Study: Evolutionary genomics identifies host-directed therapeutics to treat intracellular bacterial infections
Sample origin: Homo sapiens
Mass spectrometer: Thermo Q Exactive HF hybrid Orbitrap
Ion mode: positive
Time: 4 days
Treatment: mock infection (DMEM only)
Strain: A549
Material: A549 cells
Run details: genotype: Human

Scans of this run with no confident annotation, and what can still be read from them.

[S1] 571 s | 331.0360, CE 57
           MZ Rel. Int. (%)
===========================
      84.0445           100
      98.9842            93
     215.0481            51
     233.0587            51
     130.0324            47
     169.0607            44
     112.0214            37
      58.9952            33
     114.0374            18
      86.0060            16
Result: Neutral losses: H3PO4 to 233.0587. By mass alone: 169.0607 C7H9N2O3+, 84.0445 C4H6NO+. Commonly read as 84.0445 (glutamate or glutamine fragment), though other structures fit.

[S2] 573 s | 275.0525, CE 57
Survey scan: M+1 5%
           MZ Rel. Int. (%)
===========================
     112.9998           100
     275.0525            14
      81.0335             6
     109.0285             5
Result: [M+H]+ of C7H15O9P; best candidate, uncertain: COP(=O)(O)OC1C(O)C(O)C(O)C(O)C1O.
Peak assignments: 275.0525: C7H16O9P+ (precursor) | 112.9998: CH6O4P+ loss of C6H10O5 | 109.0285: C6H5O2+ loss of CH11O7P | 81.0335: C5H5O+ loss of C2H11O8P
Ranked candidates for C7H15O9P [M+H]+: COP(=O)(O)OC1C(O)C(O)C(O)C(O)C1O 0.66 | other 0.34

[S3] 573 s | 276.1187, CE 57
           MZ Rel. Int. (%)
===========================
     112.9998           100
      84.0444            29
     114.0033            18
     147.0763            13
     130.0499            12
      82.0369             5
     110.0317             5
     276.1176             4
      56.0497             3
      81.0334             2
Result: Composition C10H18N3O6+; not identified further. Much of the strong signal is not assigned to this ion. The spectrum may be mixed.

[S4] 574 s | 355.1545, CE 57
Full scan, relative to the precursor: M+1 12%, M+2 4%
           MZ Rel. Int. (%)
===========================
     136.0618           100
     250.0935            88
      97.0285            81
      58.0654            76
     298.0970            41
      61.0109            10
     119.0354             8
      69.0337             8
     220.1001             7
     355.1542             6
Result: Likely S-Adenosylmethioninamine, C[S+](CCCN)CC1OC(n2cnc3c(N)ncnc32)C(O)C1O (C14H23N6O3S, [M]+).
Peak assignments: 355.1542: C14H23N6O3S+ (precursor) | 298.0970: C11H16N5O3S+ loss of C3H7N | 250.0935: C10H12N5O3+ (piece *CC1OC(n2cnc3c(N)ncnc32)C(O)C1O) | 220.1001: C9H18NO3S+ loss of C5H5N5 | 136.0618: C5H6N5+ protonated adenine | 119.0354: C5H3N4+ | 97.0285: C5H5O2+ | 69.0337: C4H5O+ | 61.0109: C2H5S+ | 58.0654: C3H8N+
Ranked candidates for C14H23N6O3S [M]+: S-Adenosylmethioninamine, C[S+](CCCN)CC1OC(n2cnc3c(N)ncnc32)C(O)C1O 0.81 | other 0.19

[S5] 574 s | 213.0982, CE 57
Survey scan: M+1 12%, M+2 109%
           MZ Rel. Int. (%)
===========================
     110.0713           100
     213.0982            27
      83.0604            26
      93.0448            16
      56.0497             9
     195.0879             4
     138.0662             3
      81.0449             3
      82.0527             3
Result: [M+H]+ of C8H12N4O3; probably Histidylglycine, NC(Cc1c[nH]cn1)C(=O)NCC(=O)O or a near isomer.
Peak assignments: 213.0982: C8H13N4O3+ (precursor) | 195.0879: C8H11N4O2+ loss of H2O | 110.0713: C5H8N3+ loss of C3H5NO3 | 93.0448: C5H5N2+ loss of C3H8N2O3 | 83.0604: C4H7N2+ loss of C4H6N2O3 | 56.0497: C3H6N+ loss of C5H7N3O3
Ranked candidates for C8H12N4O3 [M+H]+: Histidylglycine, NC(Cc1c[nH]cn1)C(=O)NCC(=O)O 0.71 | other 0.29

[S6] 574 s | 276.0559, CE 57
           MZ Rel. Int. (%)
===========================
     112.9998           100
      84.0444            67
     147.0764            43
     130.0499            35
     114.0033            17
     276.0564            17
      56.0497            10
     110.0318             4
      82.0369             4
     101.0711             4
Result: Composition C7H16O9P+; not identified further. What was isolated is the M+1 isotope of that ion. The spectrum may be mixed.

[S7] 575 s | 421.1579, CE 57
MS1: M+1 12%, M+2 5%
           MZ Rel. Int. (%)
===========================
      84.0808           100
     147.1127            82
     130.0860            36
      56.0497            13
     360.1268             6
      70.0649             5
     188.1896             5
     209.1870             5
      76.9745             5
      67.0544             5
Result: Ranked ion formulas (unconfirmed): C24H25N2O3S+, score 0.54; C18H26N2NaO8+, score 0.13. Top candidate: [M+H]+ of C24H24N2O3S. Assuming C24H25N2O3S+: peaks explained: 147.1127 C6H15N2O2+, 130.0860 C6H12NO2+, 84.0808 C5H10N+, 70.0649 C4H8N+, 67.0544 C5H7+, 56.0497 C3H6N+.

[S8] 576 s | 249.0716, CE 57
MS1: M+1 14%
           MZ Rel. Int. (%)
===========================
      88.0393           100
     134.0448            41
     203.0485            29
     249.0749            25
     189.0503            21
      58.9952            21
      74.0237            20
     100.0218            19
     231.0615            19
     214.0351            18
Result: [M+H]+ of C8H12N2O7; a weak lead is Aspartyl-Aspartate, NC(CC(=O)O)C(=O)NC(CC(=O)O)C(=O)O or something close to it.
Peak assignments: 231.0615: C8H11N2O6+ loss of H2O | 214.0351: C8H8NO6+ loss of H2O + NH3 | 189.0503: C6H9N2O5+ loss of C2H4O2 | 134.0448: C4H8NO4+ loss of C4H5NO3 | 88.0393: C3H6NO2+ loss of C5H7NO5 | 74.0237: C2H4NO2+ loss of C6H9NO5
Ranked candidates for C8H12N2O7 [M+H]+: Aspartyl-Aspartate, NC(CC(=O)O)C(=O)NC(CC(=O)O)C(=O)O 0.58 | other 0.42

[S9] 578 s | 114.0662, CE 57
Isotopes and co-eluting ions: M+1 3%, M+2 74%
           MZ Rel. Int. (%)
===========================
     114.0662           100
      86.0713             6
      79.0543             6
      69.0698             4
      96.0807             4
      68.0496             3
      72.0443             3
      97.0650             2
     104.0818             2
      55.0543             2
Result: [M+H]+ of C4H7N3O; a weak lead is Creatinine, CN1CC(=O)NC1=N or something close to it.

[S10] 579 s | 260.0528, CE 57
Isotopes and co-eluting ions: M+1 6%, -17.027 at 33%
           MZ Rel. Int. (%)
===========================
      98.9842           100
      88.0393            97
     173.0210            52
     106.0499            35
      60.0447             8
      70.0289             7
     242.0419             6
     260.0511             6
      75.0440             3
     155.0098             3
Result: Likely glycero-3-phosphoserine, NC(COP(=O)(O)OCC(O)CO)C(=O)O (C6H14NO8P, [M+H]+).
Peak assignments: 260.0511: C6H15NO8P+ (precursor) | 242.0419: C6H13NO7P+ loss of H2O | 173.0210: C3H10O6P+ loss of C3H5NO2 | 106.0499: C3H8NO3+ loss of C3H7O5P | 98.9842: H4O4P+ loss of C6H11NO4 | 88.0393: C3H6NO2+ loss of C3H9O6P | 70.0289: C3H4NO+ loss of C3H11O7P | 60.0447: C2H6NO+
Ranked candidates for C6H14NO8P [M+H]+: glycero-3-phosphoserine, NC(COP(=O)(O)OCC(O)CO)C(=O)O 0.75 | NC(COP(=O)(O)OC(CO)CO)C(=O)O 0.05 | other 0.20

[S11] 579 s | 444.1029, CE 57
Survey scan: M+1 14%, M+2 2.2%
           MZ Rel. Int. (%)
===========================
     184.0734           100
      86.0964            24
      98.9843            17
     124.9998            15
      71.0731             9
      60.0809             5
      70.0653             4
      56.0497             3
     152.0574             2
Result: Ranked ion formulas (unconfirmed): C11H28NO13P2+, score 0.53. Top candidate: [M+H]+ of C11H27NO13P2. Assuming C11H28NO13P2+: peaks explained: 184.0734 C5H15NO4P+, 124.9998 C2H6O4P+, 98.9843 H4O4P+, 86.0964 C5H12N+, 60.0809 C3H10N+.

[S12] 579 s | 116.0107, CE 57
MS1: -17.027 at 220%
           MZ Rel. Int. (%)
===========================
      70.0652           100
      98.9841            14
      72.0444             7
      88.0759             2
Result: Neutral losses: NH3 to 98.9841.

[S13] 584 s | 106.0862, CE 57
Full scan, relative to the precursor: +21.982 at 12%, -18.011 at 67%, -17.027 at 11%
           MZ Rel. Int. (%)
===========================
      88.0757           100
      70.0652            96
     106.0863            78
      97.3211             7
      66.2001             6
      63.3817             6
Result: Likely Diethanolamine, OCCNCCO (C4H11NO2, [M+H]+). Likely class: Organonitrogen compounds.
Peak assignments: 106.0863: C4H12NO2+ (precursor) | 88.0757: C4H10NO+ loss of H2O | 70.0652: C4H8N+ loss of 2 H2O
Ranked candidates for C4H11NO2 [M+H]+: Diethanolamine, OCCNCCO 0.87 | other 0.13

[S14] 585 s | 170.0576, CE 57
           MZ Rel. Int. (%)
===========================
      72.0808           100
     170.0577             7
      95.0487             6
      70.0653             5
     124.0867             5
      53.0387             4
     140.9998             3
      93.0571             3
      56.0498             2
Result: Likely Demanyl phosphate, CN(C)CCOP(=O)(O)O (C4H12NO4P, [M+H]+). Likely class: Organic phosphoric acids and derivatives.
Peak assignments: 170.0577: C4H13NO4P+ (precursor) | 72.0808: C4H10N+ (piece *CCN(C)C) | 70.0653: C4H8N+ loss of H5O4P
Ranked candidates for C4H12NO4P [M+H]+: Demanyl phosphate, CN(C)CCOP(=O)(O)O 0.79 | other 0.21

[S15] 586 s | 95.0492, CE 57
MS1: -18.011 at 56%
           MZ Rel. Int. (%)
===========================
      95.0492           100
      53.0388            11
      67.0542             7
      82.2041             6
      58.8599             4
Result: C6H7O+; most likely C6H6O as [M+H]+. No structure assigned.
Peak assignments: 95.0492: C6H7O+ (precursor) | 67.0542: C5H7+ loss of CO | 53.0388: C4H5+ loss of C2H2O
Ranked candidates for C6H6O [M+H]+: Phenol, Oc1ccccc1 0.41 | bicyclo[2.2.0]hex-5-en-2-one, O=C1CC2C=CC12 0.04 | other 0.55
